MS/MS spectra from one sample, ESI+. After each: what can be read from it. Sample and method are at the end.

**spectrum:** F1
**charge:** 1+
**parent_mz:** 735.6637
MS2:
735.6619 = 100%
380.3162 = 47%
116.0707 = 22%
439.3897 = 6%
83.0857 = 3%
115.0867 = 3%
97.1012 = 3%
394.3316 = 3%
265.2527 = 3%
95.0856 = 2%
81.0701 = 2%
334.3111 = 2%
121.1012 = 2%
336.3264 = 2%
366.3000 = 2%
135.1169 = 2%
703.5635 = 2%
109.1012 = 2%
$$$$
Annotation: Fragments with one fitting formula: 116.0707 C5H10NO2+, 115.0867 C5H11N2O+, 97.1012 C7H13+, 95.0856 C7H11+, 83.0857 C6H11+, 81.0701 C6H9+. Ranked ion formulas (unconfirmed): C45H87N2O5+, score 0.13. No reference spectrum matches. Retention 822 s.

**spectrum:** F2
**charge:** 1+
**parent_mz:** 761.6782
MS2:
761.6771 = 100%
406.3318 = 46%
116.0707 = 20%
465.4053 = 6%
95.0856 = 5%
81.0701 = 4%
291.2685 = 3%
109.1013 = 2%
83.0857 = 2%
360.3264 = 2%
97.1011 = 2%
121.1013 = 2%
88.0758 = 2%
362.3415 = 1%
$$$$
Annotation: Fragments with one fitting formula: 116.0707 C5H10NO2+, 109.1013 C8H13+, 95.0856 C7H11+, 83.0857 C6H11+, 81.0701 C6H9+. Formula: undetermined. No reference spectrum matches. Retention 822 s.

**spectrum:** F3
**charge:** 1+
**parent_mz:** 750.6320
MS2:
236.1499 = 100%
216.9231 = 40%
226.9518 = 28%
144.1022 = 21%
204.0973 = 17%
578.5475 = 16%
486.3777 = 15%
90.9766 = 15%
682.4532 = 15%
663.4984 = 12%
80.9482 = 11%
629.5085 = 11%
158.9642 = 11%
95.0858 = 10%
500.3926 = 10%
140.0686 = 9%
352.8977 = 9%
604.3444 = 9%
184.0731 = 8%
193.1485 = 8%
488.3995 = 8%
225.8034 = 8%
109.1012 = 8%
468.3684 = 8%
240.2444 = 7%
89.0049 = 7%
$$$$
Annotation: Fragments with one fitting formula: 144.1022 C7H14NO2+, 109.1012 C8H13+, 95.0858 C7H11+. Formula: undetermined. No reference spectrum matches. Retention 823 s.

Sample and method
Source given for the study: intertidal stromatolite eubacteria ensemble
Mass spectrometer: Q Exactive
Preparation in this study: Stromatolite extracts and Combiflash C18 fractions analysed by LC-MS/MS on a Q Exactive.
This injection: setting: intertidal pool; material: stromatolite; flag: 7
Data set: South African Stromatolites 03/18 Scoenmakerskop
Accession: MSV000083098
